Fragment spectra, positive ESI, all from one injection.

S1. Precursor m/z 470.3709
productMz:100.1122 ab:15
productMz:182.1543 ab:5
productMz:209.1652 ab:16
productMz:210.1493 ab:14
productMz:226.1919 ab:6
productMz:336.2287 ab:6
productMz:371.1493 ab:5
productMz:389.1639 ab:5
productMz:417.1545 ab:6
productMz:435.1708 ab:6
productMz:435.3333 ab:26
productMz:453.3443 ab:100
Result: Tentatively O=C1CCCCC(=O)NCCCCCCNC(=O)CCCCC(=O)NCCCCCCN1 (C24H44N4O4, [M+NH4]+). RT = 4.7 min.
Peak formulas, by exact mass: m/z 453.3443 C24H45N4O4+; m/z 435.3333 C24H43N4O3+; m/z 226.1919 C12H24N3O+; m/z 210.1493 C12H20NO2+; m/z 209.1652 C12H21N2O+; m/z 182.1543 C11H20NO+; m/z 100.1122 C6H14N+
Chance of each structure for C24H44N4O4 [M+NH4]+: O=C1CCCCC(=O)NCCCCCCNC(=O)CCCCC(=O)NCCCCCCN1, p=0.65; other, p=0.35

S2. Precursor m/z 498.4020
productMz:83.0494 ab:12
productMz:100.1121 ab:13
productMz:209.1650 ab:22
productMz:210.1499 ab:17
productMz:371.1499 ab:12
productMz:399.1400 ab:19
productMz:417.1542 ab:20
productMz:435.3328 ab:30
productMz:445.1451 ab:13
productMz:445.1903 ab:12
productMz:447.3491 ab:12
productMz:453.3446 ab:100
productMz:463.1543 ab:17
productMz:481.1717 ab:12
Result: Losses from the precursor: C2H7N to 453.3446. Small ions: 100.1121 C6H14N+, 83.0494 C5H7O+. RT = 4.7 min

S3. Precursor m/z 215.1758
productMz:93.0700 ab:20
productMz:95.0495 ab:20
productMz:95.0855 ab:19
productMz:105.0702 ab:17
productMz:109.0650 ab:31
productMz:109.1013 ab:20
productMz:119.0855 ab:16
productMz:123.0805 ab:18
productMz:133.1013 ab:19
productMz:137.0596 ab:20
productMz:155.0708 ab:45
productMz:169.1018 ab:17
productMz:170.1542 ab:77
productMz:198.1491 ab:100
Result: Tentatively N'-pentylhexanediamide, CCCCCNC(=O)CCCCC(N)=O or a related isomer (C11H22N2O2, [M+H]+). RT = 4.8 min.
Peak formulas, by exact mass: m/z 198.1491 C11H20NO2+; m/z 170.1542 C10H20NO+; m/z 133.1013 C10H13+; m/z 123.0805 C8H11O+; m/z 119.0855 C9H11+; m/z 109.1013 C8H13+; m/z 109.0650 C7H9O+; m/z 105.0702 C8H9+; m/z 95.0855 C7H11+; m/z 95.0495 C6H7O+; m/z 93.0700 C7H9+
Chance of each structure for C11H22N2O2 [M+H]+: N'-pentylhexanediamide, CCCCCNC(=O)CCCCC(N)=O, p=0.22; N'-(3-methylbutyl)hexanediamide, CC(C)CCNC(=O)CCCCC(N)=O, p=0.03; other, p=0.75

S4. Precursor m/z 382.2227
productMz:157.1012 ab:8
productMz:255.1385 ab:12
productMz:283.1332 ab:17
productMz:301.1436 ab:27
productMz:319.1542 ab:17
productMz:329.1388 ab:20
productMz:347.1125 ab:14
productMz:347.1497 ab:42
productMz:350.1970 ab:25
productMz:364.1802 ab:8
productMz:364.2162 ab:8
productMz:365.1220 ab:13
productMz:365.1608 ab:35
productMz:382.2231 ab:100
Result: Ion formula probably C20H32NO6+. RT = 5.2 min

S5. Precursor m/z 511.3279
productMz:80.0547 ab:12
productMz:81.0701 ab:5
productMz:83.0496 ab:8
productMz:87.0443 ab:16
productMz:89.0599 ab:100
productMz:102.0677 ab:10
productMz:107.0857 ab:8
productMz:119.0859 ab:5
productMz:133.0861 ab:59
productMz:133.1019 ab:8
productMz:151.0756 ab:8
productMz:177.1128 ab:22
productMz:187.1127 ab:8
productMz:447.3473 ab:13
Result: Candidate ion formulas, none certain: C28H47O8+ (92% of fragment height). If C28H47O8+: peaks explained: 187.1127 C13H15O+, 151.0756 C9H11O2+, 133.1019 C10H13+, 119.0859 C9H11+, 107.0857 C8H11+, 87.0443 C4H7O2+, 83.0496 C5H7O+, 81.0701 C6H9+. RT = 5.6 min

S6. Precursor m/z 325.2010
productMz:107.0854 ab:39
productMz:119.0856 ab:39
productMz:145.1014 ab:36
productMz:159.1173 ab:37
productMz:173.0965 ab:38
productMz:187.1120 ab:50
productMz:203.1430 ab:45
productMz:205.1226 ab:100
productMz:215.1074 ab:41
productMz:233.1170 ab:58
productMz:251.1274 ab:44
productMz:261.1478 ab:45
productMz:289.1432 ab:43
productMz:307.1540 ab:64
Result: Ion formula probably C18H29O5+. RT = 5.7 min.
Peak formulas, by exact mass: m/z 261.1478 C16H21O3+; m/z 251.1274 C14H19O4+; m/z 205.1226 C13H17O2+; m/z 203.1430 C14H19O+; m/z 173.0965 C12H13O+; m/z 159.1173 C12H15+; m/z 145.1014 C11H13+; m/z 119.0856 C9H11+; m/z 107.0854 C8H11+

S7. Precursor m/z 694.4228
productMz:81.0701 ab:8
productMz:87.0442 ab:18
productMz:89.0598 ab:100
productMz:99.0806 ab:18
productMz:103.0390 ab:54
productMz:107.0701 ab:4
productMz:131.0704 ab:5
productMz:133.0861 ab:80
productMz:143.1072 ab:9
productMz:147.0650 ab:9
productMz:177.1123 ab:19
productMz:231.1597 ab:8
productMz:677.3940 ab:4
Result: Likely formula C30H60O16 ([M+NH4]+, ion C30H64NO16+). RT = 5.8 min.
Peak formulas, by exact mass: m/z 677.3940 C30H61O16+; m/z 231.1597 C12H23O4+; m/z 177.1123 C8H17O4+; m/z 147.0650 C6H11O4+; m/z 143.1072 C8H15O2+; m/z 133.0861 C6H13O3+; m/z 131.0704 C6H11O3+; m/z 107.0701 C4H11O3+; m/z 103.0390 C4H7O3+; m/z 99.0806 C6H11O+; m/z 89.0598 C4H9O2+; m/z 87.0442 C4H7O2+; m/z 81.0701 C6H9+

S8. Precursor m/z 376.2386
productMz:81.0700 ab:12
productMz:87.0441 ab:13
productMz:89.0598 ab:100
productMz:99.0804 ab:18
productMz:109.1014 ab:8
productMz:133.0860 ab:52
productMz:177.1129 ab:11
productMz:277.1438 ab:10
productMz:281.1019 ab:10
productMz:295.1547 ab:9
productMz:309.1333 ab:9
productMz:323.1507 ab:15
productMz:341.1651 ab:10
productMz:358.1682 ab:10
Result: Small ions: 133.0860 C6H13O3+, 109.1014 C8H13+, 99.0804 C6H11O+, 89.0598 C4H9O2+, 87.0441 C4H7O2+, 81.0700 C6H9+. RT = 5.8 min

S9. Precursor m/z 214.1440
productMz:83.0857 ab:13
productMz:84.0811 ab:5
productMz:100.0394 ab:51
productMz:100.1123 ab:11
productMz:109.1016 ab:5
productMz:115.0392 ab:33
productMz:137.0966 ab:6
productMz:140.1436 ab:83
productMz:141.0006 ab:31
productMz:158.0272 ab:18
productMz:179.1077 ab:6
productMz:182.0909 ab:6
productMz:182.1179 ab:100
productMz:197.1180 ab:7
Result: Tentatively methyl 4-(cyclohexylamino)-4-oxobutanoate, COC(=O)CCC(=O)NC1CCCCC1 (C11H19NO3, [M+H]+). RT = 5.8 min.
Peak formulas, by exact mass: m/z 197.1180 C11H17O3+; m/z 182.1179 C10H16NO2+; m/z 179.1077 C11H15O2+; m/z 140.1436 C9H18N+; m/z 137.0966 C9H13O+; m/z 115.0392 C5H7O3+; m/z 109.1016 C8H13+; m/z 100.1123 C6H14N+; m/z 100.0394 C4H6NO2+; m/z 84.0811 C5H10N+; m/z 83.0857 C6H11+
Chance of each structure for C11H19NO3 [M+H]+: methyl 4-(cyclohexylamino)-4-oxobutanoate, COC(=O)CCC(=O)NC1CCCCC1, p=0.52; other, p=0.48

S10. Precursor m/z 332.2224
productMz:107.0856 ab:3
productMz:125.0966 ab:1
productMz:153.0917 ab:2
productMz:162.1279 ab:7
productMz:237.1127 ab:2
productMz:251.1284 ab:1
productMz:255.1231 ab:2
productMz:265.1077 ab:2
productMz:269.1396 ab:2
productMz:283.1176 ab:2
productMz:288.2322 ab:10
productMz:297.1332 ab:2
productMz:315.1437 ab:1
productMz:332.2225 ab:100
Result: Losses from the precursor: CO2 to 288.2322. Small ions: 162.1279 C11H16N+, 153.0917 C9H13O2+, 125.0966 C8H13O+, 107.0856 C8H11+. Candidate ion formulas, none certain: C20H30NO3+ (47% of fragment height). RT = 5.9 min

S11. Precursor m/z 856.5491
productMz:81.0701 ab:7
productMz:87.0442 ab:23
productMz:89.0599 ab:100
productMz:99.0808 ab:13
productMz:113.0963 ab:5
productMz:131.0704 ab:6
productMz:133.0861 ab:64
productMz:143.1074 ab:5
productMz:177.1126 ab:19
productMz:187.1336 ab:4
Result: Ion formula probably C38H82NO19+. RT = 6.0 min.
Peak formulas, by exact mass: m/z 187.1336 C10H19O3+; m/z 177.1126 C8H17O4+; m/z 143.1074 C8H15O2+; m/z 133.0861 C6H13O3+; m/z 131.0704 C6H11O3+; m/z 113.0963 C7H13O+; m/z 99.0808 C6H11O+; m/z 89.0599 C4H9O2+; m/z 87.0442 C4H7O2+; m/z 81.0701 C6H9+
Chance of each structure for C38H78O19 [M+NH4]+: CCC(CO)(COCCOCCOCCOCCOCCOCCOCCOCCO)COCCOCCOCCOCCOCCOCCOCCOCCO (in silico), p=0.08; OCCOCCOCCOCCOCCOCCOCCOCCOCCCCOCCOCCOCCOCCOCCOCCOCCOCCOCCO, p=0.04; other, p=0.88

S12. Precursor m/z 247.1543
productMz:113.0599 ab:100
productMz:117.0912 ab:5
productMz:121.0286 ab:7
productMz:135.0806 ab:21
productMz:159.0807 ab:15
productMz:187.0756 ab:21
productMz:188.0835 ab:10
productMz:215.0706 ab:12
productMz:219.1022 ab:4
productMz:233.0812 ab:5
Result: Likely formula C12H22O5 ([M+H]+, ion C12H23O5+). RT = 6.1 min.
Peak formulas, by exact mass: m/z 159.0807 C11H11O+; m/z 135.0806 C9H11O+; m/z 121.0286 C7H5O2+; m/z 117.0912 C6H13O2+; m/z 113.0599 C6H9O2+

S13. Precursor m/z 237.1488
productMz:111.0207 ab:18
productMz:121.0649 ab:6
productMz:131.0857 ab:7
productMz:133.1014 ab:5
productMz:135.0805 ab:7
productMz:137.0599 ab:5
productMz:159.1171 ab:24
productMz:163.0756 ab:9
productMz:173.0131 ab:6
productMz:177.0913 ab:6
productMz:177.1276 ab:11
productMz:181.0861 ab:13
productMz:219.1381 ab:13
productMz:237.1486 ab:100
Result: Likely formula C14H20O3 ([M+H]+, ion C14H21O3+). RT = 6.1 min.
Peak formulas, by exact mass: m/z 237.1486 C14H21O3+ (precursor); m/z 219.1381 C14H19O2+; m/z 181.0861 C10H13O3+; m/z 177.1276 C12H17O+; m/z 177.0913 C11H13O2+; m/z 163.0756 C10H11O2+; m/z 159.1171 C12H15+; m/z 137.0599 C8H9O2+; m/z 135.0805 C9H11O+; m/z 133.1014 C10H13+; m/z 131.0857 C10H11+; m/z 121.0649 C8H9O+

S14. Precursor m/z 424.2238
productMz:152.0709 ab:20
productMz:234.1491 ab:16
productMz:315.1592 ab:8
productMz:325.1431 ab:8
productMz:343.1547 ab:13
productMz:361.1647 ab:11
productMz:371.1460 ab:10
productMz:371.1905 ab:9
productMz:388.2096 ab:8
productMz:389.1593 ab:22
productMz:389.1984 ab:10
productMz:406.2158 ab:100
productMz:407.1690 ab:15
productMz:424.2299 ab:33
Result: Small ions: 152.0709 C8H10NO2+. RT = 6.2 min

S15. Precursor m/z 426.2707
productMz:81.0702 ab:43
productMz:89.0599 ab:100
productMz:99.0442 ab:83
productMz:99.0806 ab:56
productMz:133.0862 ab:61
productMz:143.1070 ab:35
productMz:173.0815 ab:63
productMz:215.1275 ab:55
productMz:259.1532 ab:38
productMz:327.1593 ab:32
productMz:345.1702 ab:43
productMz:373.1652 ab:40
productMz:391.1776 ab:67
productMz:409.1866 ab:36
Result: Likely formula C19H36O9 ([M+NH4]+, ion C19H40NO9+). RT = 6.2 min

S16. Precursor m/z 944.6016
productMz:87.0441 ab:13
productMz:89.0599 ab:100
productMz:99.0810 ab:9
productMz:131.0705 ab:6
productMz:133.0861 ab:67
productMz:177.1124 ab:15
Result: Ion formula probably C42H90NO21+. RT = 6.2 min.
Peak formulas, by exact mass: m/z 177.1124 C8H17O4+; m/z 133.0861 C6H13O3+; m/z 131.0705 C6H11O3+; m/z 99.0810 C6H11O+; m/z 89.0599 C4H9O2+; m/z 87.0441 C4H7O2+

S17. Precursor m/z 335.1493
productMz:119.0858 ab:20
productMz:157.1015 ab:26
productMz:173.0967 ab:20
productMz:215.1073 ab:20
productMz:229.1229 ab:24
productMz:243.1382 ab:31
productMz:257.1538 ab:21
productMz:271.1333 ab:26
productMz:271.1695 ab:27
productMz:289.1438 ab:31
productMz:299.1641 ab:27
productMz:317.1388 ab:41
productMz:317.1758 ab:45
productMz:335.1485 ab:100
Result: Likely formula C18H22O6 ([M+H]+, ion C18H23O6+). RT = 6.4 min.
Peak formulas, by exact mass: m/z 335.1485 C18H23O6+ (precursor); m/z 317.1388 C18H21O5+; m/z 289.1438 C17H21O4+; m/z 271.1333 C17H19O3+; m/z 257.1538 C17H21O2+; m/z 243.1382 C16H19O2+; m/z 229.1229 C15H17O2+; m/z 215.1073 C14H15O2+; m/z 173.0967 C12H13O+; m/z 157.1015 C12H13+; m/z 119.0858 C9H11+

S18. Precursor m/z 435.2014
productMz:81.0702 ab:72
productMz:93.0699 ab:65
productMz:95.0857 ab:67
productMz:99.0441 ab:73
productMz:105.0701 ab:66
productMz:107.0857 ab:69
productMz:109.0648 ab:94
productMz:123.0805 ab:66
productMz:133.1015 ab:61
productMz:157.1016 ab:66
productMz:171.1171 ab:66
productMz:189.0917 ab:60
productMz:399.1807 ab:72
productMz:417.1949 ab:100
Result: Ion formula probably C23H31O8+. RT = 6.5 min.
Peak formulas, by exact mass: m/z 399.1807 C23H27O6+; m/z 189.0917 C12H13O2+; m/z 171.1171 C13H15+; m/z 157.1016 C12H13+; m/z 133.1015 C10H13+; m/z 123.0805 C8H11O+; m/z 109.0648 C7H9O+; m/z 107.0857 C8H11+; m/z 105.0701 C8H9+; m/z 99.0441 C5H7O2+; m/z 95.0857 C7H11+; m/z 93.0699 C7H9+; m/z 81.0702 C6H9+

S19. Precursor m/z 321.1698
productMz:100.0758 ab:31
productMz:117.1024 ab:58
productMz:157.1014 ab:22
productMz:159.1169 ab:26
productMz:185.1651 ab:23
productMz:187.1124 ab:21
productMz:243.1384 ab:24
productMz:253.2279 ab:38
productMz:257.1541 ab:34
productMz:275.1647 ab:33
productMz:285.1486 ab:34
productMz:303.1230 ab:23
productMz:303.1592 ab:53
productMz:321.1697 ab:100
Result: Likely formula C18H24O5 ([M+H]+, ion C18H25O5+). RT = 6.5 min.
Peak formulas, by exact mass: m/z 321.1697 C18H25O5+ (precursor); m/z 303.1592 C18H23O4+; m/z 285.1486 C18H21O3+; m/z 275.1647 C17H23O3+; m/z 257.1541 C17H21O2+; m/z 243.1384 C16H19O2+; m/z 187.1124 C13H15O+; m/z 159.1169 C12H15+; m/z 157.1014 C12H13+

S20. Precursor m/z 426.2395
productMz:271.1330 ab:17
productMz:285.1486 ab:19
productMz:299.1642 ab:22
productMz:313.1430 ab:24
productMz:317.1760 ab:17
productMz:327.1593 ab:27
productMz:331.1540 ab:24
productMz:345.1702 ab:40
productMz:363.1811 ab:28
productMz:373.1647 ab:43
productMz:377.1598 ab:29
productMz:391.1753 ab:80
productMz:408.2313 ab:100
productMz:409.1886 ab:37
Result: Not annotated. RT = 6.7 min

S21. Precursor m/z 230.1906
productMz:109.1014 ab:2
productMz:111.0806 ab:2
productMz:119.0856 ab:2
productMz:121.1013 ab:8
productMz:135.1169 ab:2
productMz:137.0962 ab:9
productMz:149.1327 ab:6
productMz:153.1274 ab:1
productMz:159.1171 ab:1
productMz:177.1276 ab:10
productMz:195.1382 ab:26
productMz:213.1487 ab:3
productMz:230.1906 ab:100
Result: Small ions: 149.1327 C11H17+, 135.1169 C10H15+, 121.1013 C9H13+, 119.0856 C9H11+, 109.1014 C8H13+. RT = 6.7 min

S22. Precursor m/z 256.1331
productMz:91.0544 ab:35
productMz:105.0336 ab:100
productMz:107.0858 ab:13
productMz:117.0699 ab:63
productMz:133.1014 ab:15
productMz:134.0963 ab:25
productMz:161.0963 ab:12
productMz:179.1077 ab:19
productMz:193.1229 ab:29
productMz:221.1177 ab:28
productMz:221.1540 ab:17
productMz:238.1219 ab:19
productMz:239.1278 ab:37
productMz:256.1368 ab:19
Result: Tentatively N-Benzoyl-L-phenylalaninol, O=C(NC(CO)Cc1ccccc1)c1ccccc1 or a related isomer (C16H17NO2, [M+H]+). RT = 6.8 min.
Peak formulas, by exact mass: m/z 238.1219 C16H16NO+; m/z 179.1077 C11H15O2+; m/z 161.0963 C11H13O+; m/z 134.0963 C9H12N+; m/z 133.1014 C10H13+; m/z 117.0699 C9H9+; m/z 107.0858 C8H11+; m/z 105.0336 C7H5O+; m/z 91.0544 C7H7+
Chance of each structure for C16H17NO2 [M+H]+: N-Benzoyl-L-phenylalaninol, O=C(NC(CO)Cc1ccccc1)c1ccccc1, p=0.21; other, p=0.79

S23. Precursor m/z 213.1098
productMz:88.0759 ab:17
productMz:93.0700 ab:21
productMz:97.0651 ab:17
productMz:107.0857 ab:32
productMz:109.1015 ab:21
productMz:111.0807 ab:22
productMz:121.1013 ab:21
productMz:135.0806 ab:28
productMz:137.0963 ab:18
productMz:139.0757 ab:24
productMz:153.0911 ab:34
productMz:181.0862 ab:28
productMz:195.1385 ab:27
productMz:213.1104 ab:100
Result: Ion formula probably C9H18NaO4+. RT = 6.9 min.
Peak formulas, by exact mass: m/z 213.1104 C9H18NaO4+ (precursor); m/z 153.0911 C9H13O2+; m/z 139.0757 C8H11O2+; m/z 137.0963 C9H13O+; m/z 135.0806 C9H11O+; m/z 121.1013 C9H13+; m/z 111.0807 C7H11O+; m/z 109.1015 C8H13+; m/z 107.0857 C8H11+; m/z 97.0651 C6H9O+; m/z 93.0700 C7H9+

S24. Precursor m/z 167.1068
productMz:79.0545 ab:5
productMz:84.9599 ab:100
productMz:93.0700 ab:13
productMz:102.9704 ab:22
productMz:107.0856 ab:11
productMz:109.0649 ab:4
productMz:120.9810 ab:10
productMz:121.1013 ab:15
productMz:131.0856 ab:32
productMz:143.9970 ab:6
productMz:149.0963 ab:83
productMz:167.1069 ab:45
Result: Ion formula C10H15O2+; adduct and structure open. RT = 7.1 min.
Peak formulas, by exact mass: m/z 167.1069 C10H15O2+ (precursor); m/z 149.0963 C10H13O+; m/z 131.0856 C10H11+; m/z 121.1013 C9H13+; m/z 109.0649 C7H9O+; m/z 107.0856 C8H11+; m/z 93.0700 C7H9+; m/z 79.0545 C6H7+
Chance of each structure for C10H14O2 [M+H]+: 8-oxatricyclo[5.3.1.02,6]undecan-9-one, O=C1CC2CC(O1)C1CCCC21, p=0.04; 3-oxatricyclo[6.2.1.02,7]undecan-4-one, O=C1CCC2C3CCC(C3)C2O1, p=0.03; C=C(C)C1CC(=O)C2(C)OC2C1, p=0.03; other, p=0.90

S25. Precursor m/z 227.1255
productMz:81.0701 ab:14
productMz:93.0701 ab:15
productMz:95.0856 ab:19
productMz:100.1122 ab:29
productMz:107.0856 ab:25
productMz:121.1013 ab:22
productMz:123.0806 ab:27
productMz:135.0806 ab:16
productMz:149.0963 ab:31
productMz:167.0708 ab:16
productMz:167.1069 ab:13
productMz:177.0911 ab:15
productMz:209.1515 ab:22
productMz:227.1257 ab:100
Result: Ion formula probably C10H20NaO4+. RT = 7.3 min.
Peak formulas, by exact mass: m/z 227.1257 C10H20NaO4+ (precursor); m/z 167.1069 C10H15O2+; m/z 149.0963 C10H13O+; m/z 135.0806 C9H11O+; m/z 123.0806 C8H11O+; m/z 121.1013 C9H13+; m/z 107.0856 C8H11+; m/z 95.0856 C7H11+; m/z 93.0701 C7H9+; m/z 81.0701 C6H9+

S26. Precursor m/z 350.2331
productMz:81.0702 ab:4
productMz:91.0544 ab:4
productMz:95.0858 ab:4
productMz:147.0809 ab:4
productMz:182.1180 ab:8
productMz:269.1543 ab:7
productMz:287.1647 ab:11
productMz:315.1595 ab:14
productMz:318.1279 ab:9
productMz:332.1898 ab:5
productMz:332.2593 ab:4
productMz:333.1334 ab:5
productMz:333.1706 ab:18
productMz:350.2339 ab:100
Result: Ion formula C20H32NO4+; adduct and structure open. RT = 7.3 min.
Peak formulas, by exact mass: m/z 350.2339 C20H32NO4+ (precursor); m/z 287.1647 C18H23O3+; m/z 269.1543 C18H21O2+; m/z 182.1180 C10H16NO2+; m/z 147.0809 C10H11O+; m/z 95.0858 C7H11+; m/z 91.0544 C7H7+; m/z 81.0702 C6H9+

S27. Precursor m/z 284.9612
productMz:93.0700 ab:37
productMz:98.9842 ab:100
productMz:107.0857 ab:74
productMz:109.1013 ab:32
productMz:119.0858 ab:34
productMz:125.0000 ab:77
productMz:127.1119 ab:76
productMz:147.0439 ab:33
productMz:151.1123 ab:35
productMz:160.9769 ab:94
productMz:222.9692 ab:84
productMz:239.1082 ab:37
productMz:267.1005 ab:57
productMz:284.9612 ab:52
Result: Tentatively Tris(2-chloroethyl) phosphate, O=P(OCCCl)(OCCCl)OCCCl or a related isomer (C6H12Cl3O4P, [M+H]+). Some main peaks are unassigned, so the spectrum may be mixed. RT = 7.4 min

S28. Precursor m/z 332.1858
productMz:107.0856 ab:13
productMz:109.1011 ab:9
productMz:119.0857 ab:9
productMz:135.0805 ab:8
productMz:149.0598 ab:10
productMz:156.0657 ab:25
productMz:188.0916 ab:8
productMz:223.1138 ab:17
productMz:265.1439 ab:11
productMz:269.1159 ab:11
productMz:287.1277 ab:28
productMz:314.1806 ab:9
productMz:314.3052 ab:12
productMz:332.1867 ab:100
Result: Ion formula C19H26NO4+; adduct and structure open. This scan alone may not settle the call. RT = 7.5 min.
Peak formulas, by exact mass: m/z 332.1867 C19H26NO4+ (precursor); m/z 287.1277 C17H19O4+; m/z 265.1439 C15H21O4+; m/z 188.0916 C8H14NO4+; m/z 156.0657 C7H10NO3+; m/z 149.0598 C9H9O2+; m/z 135.0805 C9H11O+; m/z 119.0857 C9H11+; m/z 109.1011 C8H13+; m/z 107.0856 C8H11+

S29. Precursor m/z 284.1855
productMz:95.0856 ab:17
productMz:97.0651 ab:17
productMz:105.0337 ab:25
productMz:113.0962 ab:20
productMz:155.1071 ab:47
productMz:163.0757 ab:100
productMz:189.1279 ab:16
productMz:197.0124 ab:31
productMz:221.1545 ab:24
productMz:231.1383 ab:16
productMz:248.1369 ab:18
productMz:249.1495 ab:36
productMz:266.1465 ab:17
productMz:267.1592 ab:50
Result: Likely formula C15H22O4 ([M+NH4]+, ion C15H26NO4+). RT = 7.5 min.
Peak formulas, by exact mass: m/z 267.1592 C15H23O4+; m/z 249.1495 C15H21O3+; m/z 231.1383 C15H19O2+; m/z 221.1545 C14H21O2+; m/z 189.1279 C13H17O+; m/z 155.1071 C9H15O2+; m/z 113.0962 C7H13O+; m/z 105.0337 C7H5O+; m/z 97.0651 C6H9O+; m/z 95.0856 C7H11+

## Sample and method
Organism listed for the study: Coral reef
Preparation in this study: Solid-phase extraction of dissolved organic matter from seawater incubations; LC-MS/MS on Q Exactive; feature-based molecular networking with MZmine2.
Sample: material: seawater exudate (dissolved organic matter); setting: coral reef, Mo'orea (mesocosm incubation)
Study: IIN - Coral Reef Metabolites Moorea
Tags: GNPS, iin, coral reef, Moorea
MassIVE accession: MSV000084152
